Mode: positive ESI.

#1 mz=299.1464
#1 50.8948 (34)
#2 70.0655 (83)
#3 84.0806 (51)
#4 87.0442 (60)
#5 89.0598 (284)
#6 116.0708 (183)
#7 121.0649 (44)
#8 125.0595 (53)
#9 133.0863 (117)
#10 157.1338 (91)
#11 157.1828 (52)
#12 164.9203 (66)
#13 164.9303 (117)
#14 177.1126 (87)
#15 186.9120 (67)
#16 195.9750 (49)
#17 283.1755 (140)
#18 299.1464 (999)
By mass alone: 157.1338 C8H17N2O+, 133.0863 C6H13O3+, 121.0649 C8H9O+, 116.0708 C5H10NO2+, 89.0598 C4H9O2+, 87.0442 C4H7O2+, 84.0806 C5H10N+, 70.0655 C4H8N+. Commonly read as 133.0863 (polyethylene glycol unit), 89.0598 (polyethylene glycol unit), 84.0806 (lysine or pipecolate immonium), though other structures fit. Formula: undetermined. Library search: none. Observed at 77 s.

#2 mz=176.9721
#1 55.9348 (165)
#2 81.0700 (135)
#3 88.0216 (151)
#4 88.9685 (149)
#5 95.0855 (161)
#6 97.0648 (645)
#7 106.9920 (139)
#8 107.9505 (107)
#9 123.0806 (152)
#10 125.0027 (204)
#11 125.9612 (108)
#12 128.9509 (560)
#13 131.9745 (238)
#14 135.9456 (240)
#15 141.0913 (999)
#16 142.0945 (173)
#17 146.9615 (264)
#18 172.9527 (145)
Reads as inorganic or metal-containing ion. Observed at 77 s.

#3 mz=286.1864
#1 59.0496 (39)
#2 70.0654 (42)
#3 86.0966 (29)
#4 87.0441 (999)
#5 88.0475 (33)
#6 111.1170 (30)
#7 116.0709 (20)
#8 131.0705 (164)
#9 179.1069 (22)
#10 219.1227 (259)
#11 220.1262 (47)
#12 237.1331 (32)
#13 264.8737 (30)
Tentative composition C11H28NO7+. Observed at 80 s.
Ranked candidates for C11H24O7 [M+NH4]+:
- COC(O)COCCOCCOCCOCCO (0.15)
- not listed (0.85)
Fragment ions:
- m/z 87.0441 C4H7O2+
- m/z 131.0705 C6H11O3+
- m/z 219.1227 C10H19O5+ (loss of CH9NO2)

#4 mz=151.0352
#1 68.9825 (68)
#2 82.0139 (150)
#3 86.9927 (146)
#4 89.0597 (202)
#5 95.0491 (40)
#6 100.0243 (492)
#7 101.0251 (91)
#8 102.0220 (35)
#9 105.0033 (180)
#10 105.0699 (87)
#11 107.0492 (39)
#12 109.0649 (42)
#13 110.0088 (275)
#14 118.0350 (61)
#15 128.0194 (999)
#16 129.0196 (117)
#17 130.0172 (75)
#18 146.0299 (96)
Likely magnesium adduct ion: MgC5H7N2O2+. Observed at 80 s.

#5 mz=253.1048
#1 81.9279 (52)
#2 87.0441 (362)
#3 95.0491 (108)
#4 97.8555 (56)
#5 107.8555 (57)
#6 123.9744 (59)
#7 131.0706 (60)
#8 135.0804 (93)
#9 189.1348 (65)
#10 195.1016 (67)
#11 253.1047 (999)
Tentative composition C11H18NaO5+. Another ion of the same compound would help confirm this. Observed at 81 s.
Fragment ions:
- m/z 87.0441 C4H7O2+
- m/z 95.0491 C6H7O+
- m/z 131.0706 C6H11O3+
- m/z 135.0804 C9H11O+
- m/z 195.1016 C11H15O3+ (loss of H3NaO2)
- m/z 253.1047 precursor

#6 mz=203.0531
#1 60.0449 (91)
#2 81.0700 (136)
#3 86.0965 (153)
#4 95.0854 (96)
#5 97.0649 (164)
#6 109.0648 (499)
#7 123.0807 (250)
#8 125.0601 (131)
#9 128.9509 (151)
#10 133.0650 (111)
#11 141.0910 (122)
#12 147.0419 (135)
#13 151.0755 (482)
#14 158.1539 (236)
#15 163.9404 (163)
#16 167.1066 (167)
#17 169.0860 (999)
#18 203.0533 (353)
By mass alone: 60.0449 C2H6NO+. Formula: undetermined. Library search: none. Observed at 81 s.

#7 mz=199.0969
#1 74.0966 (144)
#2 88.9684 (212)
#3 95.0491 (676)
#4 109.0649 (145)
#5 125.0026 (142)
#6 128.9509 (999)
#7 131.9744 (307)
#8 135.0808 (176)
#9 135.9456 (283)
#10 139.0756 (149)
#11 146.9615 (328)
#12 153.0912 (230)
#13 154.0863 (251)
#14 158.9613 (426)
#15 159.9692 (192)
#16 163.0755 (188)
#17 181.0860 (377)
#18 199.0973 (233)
The ion is C10H15O4+. This scan alone may not settle the call. Much of the strong signal is not assigned to this ion. Observed at 83 s.

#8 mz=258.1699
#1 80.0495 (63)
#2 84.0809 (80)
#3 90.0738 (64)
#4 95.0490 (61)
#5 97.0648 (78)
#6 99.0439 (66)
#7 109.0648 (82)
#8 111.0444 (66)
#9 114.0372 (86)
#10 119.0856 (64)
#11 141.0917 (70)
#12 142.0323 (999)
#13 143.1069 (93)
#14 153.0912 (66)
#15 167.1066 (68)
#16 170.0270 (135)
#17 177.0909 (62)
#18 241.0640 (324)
Tentative composition C13H24NO4+. Much of the strong signal is not assigned to this ion. Observed at 83 s.
